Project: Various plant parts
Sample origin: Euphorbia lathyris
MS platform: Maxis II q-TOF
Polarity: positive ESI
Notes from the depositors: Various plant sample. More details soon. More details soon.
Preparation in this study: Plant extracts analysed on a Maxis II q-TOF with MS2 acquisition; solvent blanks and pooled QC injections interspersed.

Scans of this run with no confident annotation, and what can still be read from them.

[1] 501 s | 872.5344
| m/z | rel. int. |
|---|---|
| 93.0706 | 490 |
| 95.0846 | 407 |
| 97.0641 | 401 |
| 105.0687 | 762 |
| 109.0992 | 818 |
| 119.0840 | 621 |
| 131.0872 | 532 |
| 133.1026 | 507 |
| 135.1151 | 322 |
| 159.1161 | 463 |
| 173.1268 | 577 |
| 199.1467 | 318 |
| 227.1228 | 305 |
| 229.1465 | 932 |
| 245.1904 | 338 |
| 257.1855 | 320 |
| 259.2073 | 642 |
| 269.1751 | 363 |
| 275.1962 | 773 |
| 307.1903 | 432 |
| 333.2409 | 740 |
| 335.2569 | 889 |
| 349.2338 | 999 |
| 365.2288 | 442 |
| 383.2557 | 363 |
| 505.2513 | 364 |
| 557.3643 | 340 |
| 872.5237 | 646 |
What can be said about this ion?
Ion formula probably C45H78NO15+. A better scan would help confirm this.
Peaks: 95.0846 C7H11+; 97.0641 C6H9O+; 105.0687 C8H9+; 119.0840 C9H11+; 135.1151 C10H15+; 159.1161 C12H15+; 199.1467 C15H19+; 269.1751 C18H23NO+•; 307.1903 C18H27O4+; 333.2409 C21H33O3+; 335.2569 C21H35O3+; 349.2338 C21H33O4+; 365.2288 C21H33O5+; 383.2557 C25H35O3+; 505.2513 C23H39NO11+•; 557.3643 C30H53O9+; 872.5237 precursor

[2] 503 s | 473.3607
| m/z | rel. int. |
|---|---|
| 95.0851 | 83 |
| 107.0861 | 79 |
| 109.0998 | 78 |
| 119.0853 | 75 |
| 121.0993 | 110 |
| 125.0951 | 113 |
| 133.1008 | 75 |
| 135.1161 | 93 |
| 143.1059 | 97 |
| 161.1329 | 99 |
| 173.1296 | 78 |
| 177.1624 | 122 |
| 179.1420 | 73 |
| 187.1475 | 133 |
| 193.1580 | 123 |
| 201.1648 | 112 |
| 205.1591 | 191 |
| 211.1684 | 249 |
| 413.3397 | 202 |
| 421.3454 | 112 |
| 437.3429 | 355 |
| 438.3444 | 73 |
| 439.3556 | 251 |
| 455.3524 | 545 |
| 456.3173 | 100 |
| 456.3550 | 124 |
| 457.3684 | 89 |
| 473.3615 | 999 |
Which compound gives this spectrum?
Composition C30H49O4+; not identified further. A better scan would help confirm this.
Peaks: 95.0851 C7H11+; 109.0998 C8H13+; 119.0853 C9H11+; 125.0951 C8H13O+; 135.1161 C10H15+; 143.1059 C8H15O2+; 177.1624 C13H21+; 179.1420 C12H19O+; 187.1475 C14H19+; 193.1580 C13H21O+; 211.1684 C13H23O2+; 413.3397 C28H45O2+ (loss of C2H4O2); 455.3524 C30H47O3+ (loss of H2O); 473.3615 precursor

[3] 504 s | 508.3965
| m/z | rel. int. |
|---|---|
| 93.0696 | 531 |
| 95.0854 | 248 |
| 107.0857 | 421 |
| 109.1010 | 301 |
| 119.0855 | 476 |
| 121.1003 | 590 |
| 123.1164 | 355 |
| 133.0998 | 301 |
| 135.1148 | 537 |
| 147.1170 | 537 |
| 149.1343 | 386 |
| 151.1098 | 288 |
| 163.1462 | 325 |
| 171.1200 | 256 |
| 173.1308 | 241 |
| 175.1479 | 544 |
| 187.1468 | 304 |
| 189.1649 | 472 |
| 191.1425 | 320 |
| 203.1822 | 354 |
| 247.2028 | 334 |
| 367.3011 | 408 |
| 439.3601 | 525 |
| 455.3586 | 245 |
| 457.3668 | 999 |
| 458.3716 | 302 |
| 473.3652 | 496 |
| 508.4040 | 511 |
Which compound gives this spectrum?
By mass alone: 147.1170 C11H15+, 123.1164 C9H15+, 119.0855 C9H11+, 109.1010 C8H13+, 107.0857 C8H11+, 95.0854 C7H11+, 93.0696 C7H9+. Formula: undetermined. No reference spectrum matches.

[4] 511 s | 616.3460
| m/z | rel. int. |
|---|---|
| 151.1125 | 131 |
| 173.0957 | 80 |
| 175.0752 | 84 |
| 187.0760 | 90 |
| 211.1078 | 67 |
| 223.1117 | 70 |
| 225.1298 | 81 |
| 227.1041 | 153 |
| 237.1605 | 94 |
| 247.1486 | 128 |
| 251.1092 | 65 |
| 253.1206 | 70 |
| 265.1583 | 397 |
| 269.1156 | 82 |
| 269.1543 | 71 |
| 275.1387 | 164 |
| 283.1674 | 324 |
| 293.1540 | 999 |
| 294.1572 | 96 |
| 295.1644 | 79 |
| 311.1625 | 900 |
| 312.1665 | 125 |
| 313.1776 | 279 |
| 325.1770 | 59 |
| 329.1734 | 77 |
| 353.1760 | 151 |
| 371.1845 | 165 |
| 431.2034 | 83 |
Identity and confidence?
Likely formula C34H46O9 ([M+NH4]+, ion C34H50NO9+). Likely class: Prenol lipids.
Peaks: 173.0957 C12H13O+; 175.0752 C11H11O2+; 223.1117 C16H15O+; 227.1041 C15H15O2+; 253.1206 C17H17O2+; 265.1583 C19H21O+; 269.1156 C17H17O3+; 283.1674 C19H23O2+; 311.1625 C20H23O3+; 313.1776 C20H25O3+; 325.1770 C21H25O3+; 329.1734 C20H25O4+; 371.1845 C22H27O5+; 431.2034 C24H31O7+ (loss of C10H19NO2)

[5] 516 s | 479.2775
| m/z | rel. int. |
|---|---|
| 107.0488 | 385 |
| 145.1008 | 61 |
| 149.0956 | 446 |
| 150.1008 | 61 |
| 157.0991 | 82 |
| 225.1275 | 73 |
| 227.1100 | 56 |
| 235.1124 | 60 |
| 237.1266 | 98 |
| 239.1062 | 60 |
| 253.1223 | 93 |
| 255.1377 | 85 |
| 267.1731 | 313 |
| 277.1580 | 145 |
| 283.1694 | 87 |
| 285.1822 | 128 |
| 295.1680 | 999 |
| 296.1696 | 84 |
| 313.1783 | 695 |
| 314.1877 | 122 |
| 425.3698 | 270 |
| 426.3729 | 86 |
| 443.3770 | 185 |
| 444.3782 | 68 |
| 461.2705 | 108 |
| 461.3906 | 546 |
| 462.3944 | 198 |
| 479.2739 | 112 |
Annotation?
Likely formula C30H38O5 ([M+H]+, ion C30H39O5+). Likely class: Prenol lipids.
Peaks: 107.0488 C7H7O+; 145.1008 C11H13+; 149.0956 C10H13O+; 225.1275 C16H17O+; 237.1266 C17H17O+; 239.1062 C16H15O2+; 253.1223 C17H17O2+; 255.1377 C17H19O2+; 267.1731 C19H23O+; 277.1580 C20H21O+; 283.1694 C19H23O2+ (loss of C11H16O3); 285.1822 C19H25O2+ (loss of C11H14O3); 295.1680 C20H23O2+ (loss of C10H16O3); 313.1783 C20H25O3+ (loss of C10H14O2); 314.1877 C20H26O3+•; 479.2739 precursor

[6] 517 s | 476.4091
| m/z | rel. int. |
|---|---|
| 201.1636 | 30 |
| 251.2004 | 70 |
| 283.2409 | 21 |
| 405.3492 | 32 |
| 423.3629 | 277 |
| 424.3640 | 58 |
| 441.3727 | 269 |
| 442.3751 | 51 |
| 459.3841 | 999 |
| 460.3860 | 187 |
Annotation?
Ion formula probably C30H54NO3+. A better scan would help confirm this.

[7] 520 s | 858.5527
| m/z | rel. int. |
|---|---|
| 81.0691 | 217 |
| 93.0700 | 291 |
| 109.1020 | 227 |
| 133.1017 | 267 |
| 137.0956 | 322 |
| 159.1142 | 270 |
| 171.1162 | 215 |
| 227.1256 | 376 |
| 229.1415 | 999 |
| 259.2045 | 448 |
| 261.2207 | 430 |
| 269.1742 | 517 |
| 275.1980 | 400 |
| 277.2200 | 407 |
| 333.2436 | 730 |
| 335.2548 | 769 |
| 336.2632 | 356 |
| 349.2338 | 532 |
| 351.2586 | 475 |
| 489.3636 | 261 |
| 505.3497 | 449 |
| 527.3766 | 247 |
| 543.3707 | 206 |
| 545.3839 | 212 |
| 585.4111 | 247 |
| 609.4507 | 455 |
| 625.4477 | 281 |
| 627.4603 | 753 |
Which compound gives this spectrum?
By mass alone: 171.1162 C13H15+, 137.0956 C9H13O+, 93.0700 C7H9+, 81.0691 C6H9+. Formula: undetermined. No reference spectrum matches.

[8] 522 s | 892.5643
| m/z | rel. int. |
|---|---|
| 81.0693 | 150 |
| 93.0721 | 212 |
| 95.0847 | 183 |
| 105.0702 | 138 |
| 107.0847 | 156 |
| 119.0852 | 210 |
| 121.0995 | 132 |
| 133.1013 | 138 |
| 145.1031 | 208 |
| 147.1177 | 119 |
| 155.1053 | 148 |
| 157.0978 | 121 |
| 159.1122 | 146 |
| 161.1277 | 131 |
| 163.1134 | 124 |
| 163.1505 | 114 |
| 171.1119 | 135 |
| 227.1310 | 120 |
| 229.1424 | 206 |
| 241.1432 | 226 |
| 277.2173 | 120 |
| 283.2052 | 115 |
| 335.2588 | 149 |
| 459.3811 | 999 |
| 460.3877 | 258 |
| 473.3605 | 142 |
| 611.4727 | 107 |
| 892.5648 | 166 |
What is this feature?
By mass alone: 119.0852 C9H11+, 107.0847 C8H11+, 105.0702 C8H9+, 95.0847 C7H11+, 81.0693 C6H9+. Formula: undetermined. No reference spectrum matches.

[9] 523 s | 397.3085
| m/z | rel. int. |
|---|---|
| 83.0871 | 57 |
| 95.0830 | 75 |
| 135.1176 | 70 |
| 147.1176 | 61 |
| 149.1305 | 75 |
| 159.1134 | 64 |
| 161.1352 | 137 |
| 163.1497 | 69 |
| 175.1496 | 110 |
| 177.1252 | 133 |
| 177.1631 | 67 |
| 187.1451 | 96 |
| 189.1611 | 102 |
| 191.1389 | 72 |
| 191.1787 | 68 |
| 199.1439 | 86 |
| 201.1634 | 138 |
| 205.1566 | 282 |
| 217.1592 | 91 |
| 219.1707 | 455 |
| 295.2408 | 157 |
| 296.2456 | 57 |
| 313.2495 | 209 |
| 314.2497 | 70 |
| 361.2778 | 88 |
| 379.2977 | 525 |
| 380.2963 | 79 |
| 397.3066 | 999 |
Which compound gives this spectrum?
Ion formula probably C27H41O2+. A better scan would help confirm this.

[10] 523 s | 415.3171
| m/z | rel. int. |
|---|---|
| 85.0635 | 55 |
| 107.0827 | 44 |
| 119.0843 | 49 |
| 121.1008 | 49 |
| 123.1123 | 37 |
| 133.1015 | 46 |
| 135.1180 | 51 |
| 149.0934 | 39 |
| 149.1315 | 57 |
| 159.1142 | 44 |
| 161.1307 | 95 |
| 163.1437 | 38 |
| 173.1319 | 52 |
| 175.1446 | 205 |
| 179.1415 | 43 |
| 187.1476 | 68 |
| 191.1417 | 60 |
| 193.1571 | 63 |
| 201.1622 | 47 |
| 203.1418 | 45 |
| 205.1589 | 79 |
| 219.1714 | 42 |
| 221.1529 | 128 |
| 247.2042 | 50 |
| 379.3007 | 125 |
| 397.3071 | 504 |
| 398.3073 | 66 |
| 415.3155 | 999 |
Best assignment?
Likely formula C27H42O3 ([M+H]+, ion C27H43O3+).
Peaks: 85.0635 C5H9O+; 119.0843 C9H11+; 173.1319 C13H17+; 179.1415 C12H19O+; 187.1476 C14H19+; 191.1417 C13H19O+; 193.1571 C13H21O+; 201.1622 C15H21+; 203.1418 C14H19O+; 221.1529 C14H21O2+ (loss of C13H22O); 247.2042 C17H27O+ (loss of C10H16O2); 397.3071 C27H41O2+ (loss of H2O); 415.3155 precursor

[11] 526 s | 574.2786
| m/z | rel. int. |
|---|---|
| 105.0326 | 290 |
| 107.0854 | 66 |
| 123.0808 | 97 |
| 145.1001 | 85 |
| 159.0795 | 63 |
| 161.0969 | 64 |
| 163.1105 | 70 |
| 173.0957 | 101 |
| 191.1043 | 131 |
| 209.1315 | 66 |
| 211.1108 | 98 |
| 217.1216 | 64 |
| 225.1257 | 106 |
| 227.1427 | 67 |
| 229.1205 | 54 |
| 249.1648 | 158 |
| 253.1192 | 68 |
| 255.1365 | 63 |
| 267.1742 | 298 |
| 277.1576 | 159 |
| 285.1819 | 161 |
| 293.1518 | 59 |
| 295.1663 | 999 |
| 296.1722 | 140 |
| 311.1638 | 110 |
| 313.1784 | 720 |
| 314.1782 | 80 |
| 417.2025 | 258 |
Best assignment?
[M+NH4]+ of C34H36O7; a weak lead is Ingenol 3,20-dibenzoate, CC1=CC23C(=O)C(C=C(COC(=O)c4ccccc4)C(O)C2(O)C1OC(=O)c1ccccc1)C1C(CC3C)C1(C)C or something close to it. Likely class: Prenol lipids.
Peaks: 105.0326 C7H5O+; 107.0854 C8H11+; 145.1001 C11H13+; 159.0795 C11H11O+; 163.1105 C11H15O+; 173.0957 C12H13O+; 191.1043 C12H15O2+; 209.1315 C16H17+; 211.1108 C15H15O+; 217.1216 C14H17O2+; 225.1257 C16H17O+; 227.1427 C16H19O+; 229.1205 C15H17O2+; 253.1192 C17H17O2+; 255.1365 C17H19O2+; 267.1742 C19H23O+; 277.1576 C20H21O+; 285.1819 C19H25O2+; 293.1518 C20H21O2+; 295.1663 C20H23O2+; 311.1638 C20H23O3+; 313.1784 C20H25O3+; 417.2025 C27H29O4+ (loss of C7H11NO3)
Possible structures for C34H36O7 [M+NH4]+ (probability): Ingenol 3,20-dibenzoate, CC1=CC23C(=O)C(C=C(COC(=O)c4ccccc4)C(O)C2(O)C1OC(=O)c1ccccc1)C1C(CC3C)C1(C)C 0.11; none of these 0.89

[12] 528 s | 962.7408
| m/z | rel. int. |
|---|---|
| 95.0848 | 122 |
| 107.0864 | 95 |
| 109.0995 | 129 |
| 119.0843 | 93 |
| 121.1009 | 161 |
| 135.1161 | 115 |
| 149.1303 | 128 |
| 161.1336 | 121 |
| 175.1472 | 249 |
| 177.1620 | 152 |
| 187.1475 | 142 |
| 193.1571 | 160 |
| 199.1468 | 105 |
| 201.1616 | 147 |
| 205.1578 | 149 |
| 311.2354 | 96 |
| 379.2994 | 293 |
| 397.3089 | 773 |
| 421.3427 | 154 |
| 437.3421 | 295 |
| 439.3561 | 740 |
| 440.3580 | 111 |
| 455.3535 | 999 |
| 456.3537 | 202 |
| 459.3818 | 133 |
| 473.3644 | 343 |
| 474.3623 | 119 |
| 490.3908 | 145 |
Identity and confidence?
By mass alone: 135.1161 C10H15+, 119.0843 C9H11+, 95.0848 C7H11+. Formula: undetermined. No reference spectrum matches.

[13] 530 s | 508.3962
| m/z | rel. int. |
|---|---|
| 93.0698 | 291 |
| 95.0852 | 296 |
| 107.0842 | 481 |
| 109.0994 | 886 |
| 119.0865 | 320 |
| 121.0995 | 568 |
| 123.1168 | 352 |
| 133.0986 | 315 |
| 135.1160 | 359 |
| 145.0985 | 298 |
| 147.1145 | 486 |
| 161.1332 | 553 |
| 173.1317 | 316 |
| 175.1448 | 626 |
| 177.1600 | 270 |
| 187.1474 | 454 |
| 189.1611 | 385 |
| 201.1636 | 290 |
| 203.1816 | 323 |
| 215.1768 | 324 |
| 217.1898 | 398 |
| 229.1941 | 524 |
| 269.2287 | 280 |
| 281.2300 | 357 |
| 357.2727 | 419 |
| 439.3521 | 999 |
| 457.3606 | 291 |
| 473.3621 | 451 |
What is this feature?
Likely formula C30H50O5 ([M+NH4]+, ion C30H54NO5+). Much of the strong signal is not assigned to this ion.

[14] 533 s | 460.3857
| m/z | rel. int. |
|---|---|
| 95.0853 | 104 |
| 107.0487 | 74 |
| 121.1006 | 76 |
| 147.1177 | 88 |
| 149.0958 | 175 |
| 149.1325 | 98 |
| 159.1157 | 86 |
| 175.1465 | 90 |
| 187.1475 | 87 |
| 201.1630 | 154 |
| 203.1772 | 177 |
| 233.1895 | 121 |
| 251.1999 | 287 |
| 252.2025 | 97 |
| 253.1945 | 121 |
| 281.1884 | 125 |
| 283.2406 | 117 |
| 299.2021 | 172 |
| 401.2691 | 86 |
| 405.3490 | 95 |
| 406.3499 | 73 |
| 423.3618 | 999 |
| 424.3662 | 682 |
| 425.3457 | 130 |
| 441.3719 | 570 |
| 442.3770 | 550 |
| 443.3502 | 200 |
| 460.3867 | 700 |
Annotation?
By mass alone: 159.1157 C12H15+, 149.0958 C10H13O+, 95.0853 C7H11+. Formula: undetermined. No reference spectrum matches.

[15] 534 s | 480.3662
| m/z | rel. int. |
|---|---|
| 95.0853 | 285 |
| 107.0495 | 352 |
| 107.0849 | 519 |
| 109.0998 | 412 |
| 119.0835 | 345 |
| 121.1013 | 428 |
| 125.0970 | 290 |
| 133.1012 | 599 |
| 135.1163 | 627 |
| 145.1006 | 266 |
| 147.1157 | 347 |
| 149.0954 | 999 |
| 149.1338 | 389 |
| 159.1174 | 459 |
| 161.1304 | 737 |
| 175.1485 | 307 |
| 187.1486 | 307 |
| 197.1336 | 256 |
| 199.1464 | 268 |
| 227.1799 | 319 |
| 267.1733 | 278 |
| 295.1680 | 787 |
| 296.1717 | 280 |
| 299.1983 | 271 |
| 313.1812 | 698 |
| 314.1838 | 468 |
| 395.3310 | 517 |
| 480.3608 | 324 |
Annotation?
Ion formula probably C28H50NO5+. A better scan would help confirm this.

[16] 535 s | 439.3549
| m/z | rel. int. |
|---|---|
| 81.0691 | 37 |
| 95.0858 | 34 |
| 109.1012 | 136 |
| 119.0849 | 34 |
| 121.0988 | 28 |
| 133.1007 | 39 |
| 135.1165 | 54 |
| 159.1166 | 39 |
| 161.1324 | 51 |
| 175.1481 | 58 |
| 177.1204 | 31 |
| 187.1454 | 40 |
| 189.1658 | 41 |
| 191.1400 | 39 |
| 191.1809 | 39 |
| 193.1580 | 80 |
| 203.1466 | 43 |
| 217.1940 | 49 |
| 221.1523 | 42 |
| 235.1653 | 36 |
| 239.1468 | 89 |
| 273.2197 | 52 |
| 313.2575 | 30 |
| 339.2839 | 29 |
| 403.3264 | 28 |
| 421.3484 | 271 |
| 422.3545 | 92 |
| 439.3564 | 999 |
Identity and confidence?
Composition C30H47O2+; not identified further.

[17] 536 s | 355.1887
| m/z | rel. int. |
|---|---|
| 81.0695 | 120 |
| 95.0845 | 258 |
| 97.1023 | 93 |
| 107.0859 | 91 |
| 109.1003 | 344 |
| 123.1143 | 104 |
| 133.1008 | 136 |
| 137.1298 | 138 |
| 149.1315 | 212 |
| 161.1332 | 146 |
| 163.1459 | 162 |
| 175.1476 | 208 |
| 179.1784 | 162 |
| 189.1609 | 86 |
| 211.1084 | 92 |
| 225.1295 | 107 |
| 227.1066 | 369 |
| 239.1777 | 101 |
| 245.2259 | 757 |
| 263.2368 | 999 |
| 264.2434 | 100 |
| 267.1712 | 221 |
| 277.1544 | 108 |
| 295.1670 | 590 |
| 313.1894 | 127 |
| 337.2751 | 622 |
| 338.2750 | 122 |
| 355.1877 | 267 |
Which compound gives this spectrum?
Ion formula probably C22H27O4+.

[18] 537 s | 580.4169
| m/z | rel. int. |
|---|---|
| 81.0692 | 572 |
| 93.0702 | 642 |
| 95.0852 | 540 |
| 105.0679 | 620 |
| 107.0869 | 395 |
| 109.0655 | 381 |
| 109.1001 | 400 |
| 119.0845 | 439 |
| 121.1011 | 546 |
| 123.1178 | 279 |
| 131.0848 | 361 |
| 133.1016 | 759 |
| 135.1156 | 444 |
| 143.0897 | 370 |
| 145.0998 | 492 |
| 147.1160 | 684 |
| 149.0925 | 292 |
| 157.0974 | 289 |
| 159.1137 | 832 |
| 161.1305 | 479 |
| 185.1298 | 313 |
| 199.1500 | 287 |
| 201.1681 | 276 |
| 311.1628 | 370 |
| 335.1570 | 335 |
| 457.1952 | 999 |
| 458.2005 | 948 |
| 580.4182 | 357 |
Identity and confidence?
By mass alone: 147.1160 C11H15+, 145.0998 C11H13+, 135.1156 C10H15+, 131.0848 C10H11+, 119.0845 C9H11+, 109.1001 C8H13+, 95.0852 C7H11+, 93.0702 C7H9+, 81.0692 C6H9+. Formula: undetermined. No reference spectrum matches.

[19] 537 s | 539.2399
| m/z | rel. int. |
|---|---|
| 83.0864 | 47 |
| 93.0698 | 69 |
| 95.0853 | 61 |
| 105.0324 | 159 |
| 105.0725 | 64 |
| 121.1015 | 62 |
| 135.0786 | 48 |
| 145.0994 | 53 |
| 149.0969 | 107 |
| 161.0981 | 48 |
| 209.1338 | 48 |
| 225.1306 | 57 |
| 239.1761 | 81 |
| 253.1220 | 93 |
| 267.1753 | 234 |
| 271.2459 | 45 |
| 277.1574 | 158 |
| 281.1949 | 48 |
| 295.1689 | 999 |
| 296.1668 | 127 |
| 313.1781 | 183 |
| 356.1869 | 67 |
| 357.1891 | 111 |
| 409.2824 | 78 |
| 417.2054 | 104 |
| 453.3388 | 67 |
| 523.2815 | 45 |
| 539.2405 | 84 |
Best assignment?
Ion formula probably C34H35O6+. A better scan would help confirm this.
Peaks: 93.0698 C7H9+; 95.0853 C7H11+; 105.0324 C7H5O+; 135.0786 C9H11O+; 145.0994 C11H13+; 225.1306 C9H21O6+; 253.1220 C17H17O2+; 277.1574 C20H21O+; 295.1689 C20H23O2+; 313.1781 C20H25O3+; 417.2054 C27H29O4+ (loss of C7H6O2); 539.2405 precursor
Possible structures for C34H36O7 [M+H-H2O]+ (probability): Ingenol 3,20-dibenzoate, CC1=CC23C(=O)C(C=C(COC(=O)c4ccccc4)C(O)C2(O)C1OC(=O)c1ccccc1)C1C(CC3C)C1(C)C 0.22; CC1=CC23C(=O)C(C=C(CO)C(O)C2(OC(=O)c2ccccc2)C1OC(=O)c1ccccc1)C1C(CC3C)C1(C)C 0.04; none of these 0.74
